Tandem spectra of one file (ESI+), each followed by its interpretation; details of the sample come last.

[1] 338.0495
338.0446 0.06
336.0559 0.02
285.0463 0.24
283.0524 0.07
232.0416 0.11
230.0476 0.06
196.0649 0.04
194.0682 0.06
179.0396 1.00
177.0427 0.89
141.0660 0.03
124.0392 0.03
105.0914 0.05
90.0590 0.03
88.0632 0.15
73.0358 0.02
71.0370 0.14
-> Likely inorganic or metal-containing ion. This scan alone may not settle the call. Observed at 0.4 min.

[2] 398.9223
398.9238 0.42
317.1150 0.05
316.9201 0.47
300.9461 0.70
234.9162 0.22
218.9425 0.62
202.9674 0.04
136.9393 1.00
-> Likely inorganic or metal-containing ion. Observed at 0.4 min.

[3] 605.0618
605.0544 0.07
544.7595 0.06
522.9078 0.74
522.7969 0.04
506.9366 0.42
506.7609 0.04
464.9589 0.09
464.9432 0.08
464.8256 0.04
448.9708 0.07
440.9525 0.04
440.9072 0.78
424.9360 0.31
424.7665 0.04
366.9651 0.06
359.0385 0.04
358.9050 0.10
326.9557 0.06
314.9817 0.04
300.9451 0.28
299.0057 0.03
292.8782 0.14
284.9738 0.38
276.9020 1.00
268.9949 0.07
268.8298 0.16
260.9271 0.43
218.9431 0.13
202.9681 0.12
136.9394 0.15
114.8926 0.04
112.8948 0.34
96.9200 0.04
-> Likely inorganic or metal-containing ion. Observed at 0.4 min.

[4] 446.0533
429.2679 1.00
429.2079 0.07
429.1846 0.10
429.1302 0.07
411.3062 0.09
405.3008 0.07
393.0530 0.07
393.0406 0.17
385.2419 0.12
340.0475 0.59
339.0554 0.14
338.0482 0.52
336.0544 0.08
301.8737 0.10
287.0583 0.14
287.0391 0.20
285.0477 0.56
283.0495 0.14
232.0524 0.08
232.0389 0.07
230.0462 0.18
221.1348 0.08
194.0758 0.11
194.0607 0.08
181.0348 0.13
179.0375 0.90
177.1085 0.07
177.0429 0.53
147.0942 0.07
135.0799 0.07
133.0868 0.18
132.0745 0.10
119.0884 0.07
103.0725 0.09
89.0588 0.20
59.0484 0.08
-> Ion formula probably C20H21BrN3O2S+. This scan alone may not settle the call. Observed at 0.4 min.

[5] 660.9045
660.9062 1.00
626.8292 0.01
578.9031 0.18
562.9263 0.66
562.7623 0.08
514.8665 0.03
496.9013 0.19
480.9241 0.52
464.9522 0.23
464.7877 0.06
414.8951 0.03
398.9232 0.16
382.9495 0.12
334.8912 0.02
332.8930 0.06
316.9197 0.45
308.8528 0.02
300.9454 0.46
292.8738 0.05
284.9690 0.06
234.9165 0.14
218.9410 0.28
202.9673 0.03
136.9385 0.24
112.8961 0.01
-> Likely inorganic or metal-containing ion. Observed at 0.4 min.

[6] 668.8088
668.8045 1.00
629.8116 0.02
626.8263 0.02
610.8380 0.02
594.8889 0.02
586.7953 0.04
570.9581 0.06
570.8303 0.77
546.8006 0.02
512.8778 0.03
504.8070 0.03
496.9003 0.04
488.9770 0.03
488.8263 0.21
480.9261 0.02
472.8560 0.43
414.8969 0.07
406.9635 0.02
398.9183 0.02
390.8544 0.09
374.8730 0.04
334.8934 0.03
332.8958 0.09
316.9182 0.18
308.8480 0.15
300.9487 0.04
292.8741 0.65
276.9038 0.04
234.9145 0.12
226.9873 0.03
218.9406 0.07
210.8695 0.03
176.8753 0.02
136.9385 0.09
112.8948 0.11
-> Likely inorganic or metal-containing ion. Observed at 0.4 min.

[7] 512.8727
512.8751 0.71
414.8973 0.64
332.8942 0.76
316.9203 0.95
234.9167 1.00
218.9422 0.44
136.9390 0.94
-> Likely inorganic or metal-containing ion. Observed at 0.4 min.

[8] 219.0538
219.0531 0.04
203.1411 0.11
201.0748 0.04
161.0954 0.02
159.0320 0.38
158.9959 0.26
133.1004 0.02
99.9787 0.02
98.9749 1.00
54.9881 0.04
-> Likely metal adduct ion. Observed at 0.2 min.

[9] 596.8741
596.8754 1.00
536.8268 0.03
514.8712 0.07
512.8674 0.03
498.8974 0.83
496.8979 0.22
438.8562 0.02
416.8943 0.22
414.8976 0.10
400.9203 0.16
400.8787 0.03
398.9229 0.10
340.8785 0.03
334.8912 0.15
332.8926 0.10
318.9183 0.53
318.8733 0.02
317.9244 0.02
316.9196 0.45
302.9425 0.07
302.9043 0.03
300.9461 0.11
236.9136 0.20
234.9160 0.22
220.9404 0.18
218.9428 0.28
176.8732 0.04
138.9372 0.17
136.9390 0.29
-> Likely inorganic or metal-containing ion. Observed at 0.4 min.

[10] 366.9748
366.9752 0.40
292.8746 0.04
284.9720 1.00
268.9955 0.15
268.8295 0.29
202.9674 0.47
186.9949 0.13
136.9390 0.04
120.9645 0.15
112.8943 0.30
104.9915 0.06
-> Likely inorganic or metal-containing ion. Observed at 0.4 min.

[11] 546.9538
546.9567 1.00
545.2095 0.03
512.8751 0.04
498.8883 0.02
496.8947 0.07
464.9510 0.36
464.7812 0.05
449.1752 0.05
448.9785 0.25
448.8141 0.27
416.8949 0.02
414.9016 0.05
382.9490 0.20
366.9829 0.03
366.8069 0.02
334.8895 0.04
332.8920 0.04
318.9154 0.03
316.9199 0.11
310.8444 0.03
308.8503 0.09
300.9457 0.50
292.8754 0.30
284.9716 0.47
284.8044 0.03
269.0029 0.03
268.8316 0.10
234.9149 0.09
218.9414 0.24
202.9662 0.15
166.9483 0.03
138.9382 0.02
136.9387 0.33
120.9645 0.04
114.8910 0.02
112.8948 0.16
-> Likely inorganic or metal-containing ion. Observed at 0.4 min.

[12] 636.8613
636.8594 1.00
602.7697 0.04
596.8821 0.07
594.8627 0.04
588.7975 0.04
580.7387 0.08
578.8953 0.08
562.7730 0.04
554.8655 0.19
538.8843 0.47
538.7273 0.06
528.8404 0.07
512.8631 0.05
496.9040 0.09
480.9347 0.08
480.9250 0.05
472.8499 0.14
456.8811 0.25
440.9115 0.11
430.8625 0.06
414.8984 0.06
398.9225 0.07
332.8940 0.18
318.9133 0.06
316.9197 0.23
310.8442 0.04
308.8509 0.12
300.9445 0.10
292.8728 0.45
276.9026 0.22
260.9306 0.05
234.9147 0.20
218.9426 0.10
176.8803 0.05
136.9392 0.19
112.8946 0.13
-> Likely inorganic or metal-containing ion. Observed at 0.4 min.

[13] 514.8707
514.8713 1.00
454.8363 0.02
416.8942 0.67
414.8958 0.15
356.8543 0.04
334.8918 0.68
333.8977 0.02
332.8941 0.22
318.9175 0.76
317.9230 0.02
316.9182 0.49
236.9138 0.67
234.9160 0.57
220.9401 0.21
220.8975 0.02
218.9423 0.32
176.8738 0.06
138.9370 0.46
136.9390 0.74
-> Likely inorganic or metal-containing ion. Observed at 0.4 min.

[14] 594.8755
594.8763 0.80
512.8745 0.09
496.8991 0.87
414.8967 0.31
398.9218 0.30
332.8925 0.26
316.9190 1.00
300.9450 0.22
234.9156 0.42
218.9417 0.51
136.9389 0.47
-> Likely inorganic or metal-containing ion. Observed at 0.4 min.

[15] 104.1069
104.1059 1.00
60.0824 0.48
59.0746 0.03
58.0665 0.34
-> Composition C5H14NO+; not identified further. This scan alone may not settle the call. Observed at 0.4 min.

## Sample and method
Organism or sample type: Mus musculus
Time: 24 weeks of age
Material: sciatic nerve
Treatment: high-fat diet plus streptozotocin
Strain: C57BL/6
Study: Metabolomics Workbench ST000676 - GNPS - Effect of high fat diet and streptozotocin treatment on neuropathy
